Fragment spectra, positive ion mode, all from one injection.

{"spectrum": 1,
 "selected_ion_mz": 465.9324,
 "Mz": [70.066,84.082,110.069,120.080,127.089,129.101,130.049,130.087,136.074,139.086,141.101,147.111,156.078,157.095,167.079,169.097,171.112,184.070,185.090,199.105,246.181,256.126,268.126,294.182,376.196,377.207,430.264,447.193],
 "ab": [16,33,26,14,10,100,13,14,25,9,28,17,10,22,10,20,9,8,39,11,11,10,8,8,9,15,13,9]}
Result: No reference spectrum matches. Formula: undetermined. By mass alone: 84.082 C5H10N+, 70.066 C4H8N+. Often a marker: 84.082 (lysine or pipecolate immonium), 70.066 (proline immonium); isomers are possible. It comes off at 195 s.

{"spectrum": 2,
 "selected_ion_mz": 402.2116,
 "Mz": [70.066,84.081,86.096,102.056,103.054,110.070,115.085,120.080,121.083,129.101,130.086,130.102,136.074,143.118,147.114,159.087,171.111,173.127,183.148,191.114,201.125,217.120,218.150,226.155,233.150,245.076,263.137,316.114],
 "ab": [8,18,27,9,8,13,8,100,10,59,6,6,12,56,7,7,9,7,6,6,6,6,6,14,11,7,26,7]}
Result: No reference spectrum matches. Formula candidates: C20H28N5O4+ (100% of fragment height). By mass alone: 115.085 C5H11N2O+, 102.056 C4H8NO2+, 86.096 C5H12N+, 84.081 C5H10N+, 70.066 C4H8N+. Often a marker: 86.096 (leucine or isoleucine immonium), 84.081 (lysine or pipecolate immonium); isomers are possible. It comes off at 196 s.

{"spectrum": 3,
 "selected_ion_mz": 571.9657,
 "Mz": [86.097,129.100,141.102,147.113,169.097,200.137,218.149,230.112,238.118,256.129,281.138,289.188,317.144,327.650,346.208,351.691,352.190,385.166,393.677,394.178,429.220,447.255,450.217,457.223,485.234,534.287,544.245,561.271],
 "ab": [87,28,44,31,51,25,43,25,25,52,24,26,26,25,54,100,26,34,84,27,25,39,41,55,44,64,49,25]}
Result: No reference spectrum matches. Formula: undetermined. By mass alone: 86.097 C5H12N+. Often a marker: 86.097 (leucine or isoleucine immonium); isomers are possible. It comes off at 197 s.

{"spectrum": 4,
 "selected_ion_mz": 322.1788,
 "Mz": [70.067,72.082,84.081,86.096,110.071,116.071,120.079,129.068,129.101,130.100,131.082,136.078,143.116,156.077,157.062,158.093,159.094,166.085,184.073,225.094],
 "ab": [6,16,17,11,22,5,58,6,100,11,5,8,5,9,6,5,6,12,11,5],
 "ion": ["","C4H10N+","C5H10N+","C5H12N+","C5H8N3+","C5H10NO2+","C8H10N+","C10H9+","C6H13N2O+","","C5H11N2O2+","","C7H15N2O+","","","","","C9H12NO2+","",""]}
Result: Ion C16H24N3O4+, likely [M+H]+ of C16H23N3O4; structure open. It comes off at 197 s.

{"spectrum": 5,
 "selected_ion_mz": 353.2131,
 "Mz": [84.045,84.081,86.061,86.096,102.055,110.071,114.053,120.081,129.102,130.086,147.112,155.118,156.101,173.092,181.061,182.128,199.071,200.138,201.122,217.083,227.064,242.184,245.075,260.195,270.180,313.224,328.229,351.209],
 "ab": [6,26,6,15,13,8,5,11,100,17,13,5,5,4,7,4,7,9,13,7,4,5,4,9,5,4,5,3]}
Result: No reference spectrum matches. Formula: undetermined. By mass alone: 102.055 C4H8NO2+, 86.096 C5H12N+, 86.061 C4H8NO+, 84.081 C5H10N+, 84.045 C4H6NO+. Often a marker: 86.096 (leucine or isoleucine immonium), 84.081 (lysine or pipecolate immonium); isomers are possible. It comes off at 200 s.

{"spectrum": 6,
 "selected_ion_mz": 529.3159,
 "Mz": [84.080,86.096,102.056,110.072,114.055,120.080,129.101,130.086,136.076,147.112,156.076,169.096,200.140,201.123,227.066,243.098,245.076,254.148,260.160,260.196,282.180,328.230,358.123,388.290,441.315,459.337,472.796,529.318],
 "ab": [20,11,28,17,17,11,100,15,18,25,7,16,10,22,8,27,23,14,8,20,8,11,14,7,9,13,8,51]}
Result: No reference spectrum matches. Formula: undetermined. By mass alone: 114.055 C5H8NO2+, 102.056 C4H8NO2+, 86.096 C5H12N+, 84.080 C5H10N+. Often a marker: 84.080 (lysine or pipecolate immonium); isomers are possible. It comes off at 200 s.

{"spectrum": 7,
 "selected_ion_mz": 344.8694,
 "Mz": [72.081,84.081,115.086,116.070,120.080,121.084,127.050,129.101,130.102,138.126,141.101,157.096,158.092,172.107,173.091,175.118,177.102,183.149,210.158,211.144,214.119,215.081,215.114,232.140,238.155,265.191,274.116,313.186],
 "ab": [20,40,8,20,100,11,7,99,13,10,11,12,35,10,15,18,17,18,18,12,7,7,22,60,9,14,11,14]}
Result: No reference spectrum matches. Formula: undetermined. By mass alone: 116.070 C5H10NO2+, 115.086 C5H11N2O+, 84.081 C5H10N+, 72.081 C4H10N+. Often a marker: 84.081 (lysine or pipecolate immonium); isomers are possible. It comes off at 201 s.

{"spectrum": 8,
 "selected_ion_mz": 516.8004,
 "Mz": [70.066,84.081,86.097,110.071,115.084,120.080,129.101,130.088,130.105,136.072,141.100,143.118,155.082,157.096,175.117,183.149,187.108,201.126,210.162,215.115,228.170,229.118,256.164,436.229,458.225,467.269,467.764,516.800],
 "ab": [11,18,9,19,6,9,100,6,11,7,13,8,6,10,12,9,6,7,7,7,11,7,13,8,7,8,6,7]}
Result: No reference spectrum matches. Formula: undetermined. By mass alone: 115.084 C5H11N2O+, 86.097 C5H12N+, 84.081 C5H10N+, 70.066 C4H8N+. Often a marker: 84.081 (lysine or pipecolate immonium); isomers are possible. It comes off at 202 s.

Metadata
Source given for the study: food metagenome
Acquired on: maXis
Study design: A broad survey of food and beverage samples (plant, animal, fungal, complex foods and drinks) profiled by untargeted LC-MS/MS after a standard ethanol extraction. The design is a reference catalogue of many food types rather than a controlled intervention.
Extract: ethanol-water (19:1)
Setting: solid material, frozen
Material: Mackerel_raw
Method: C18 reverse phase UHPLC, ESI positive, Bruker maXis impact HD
Title: GFOP - Food - Beverage - Data set 1
Keywords: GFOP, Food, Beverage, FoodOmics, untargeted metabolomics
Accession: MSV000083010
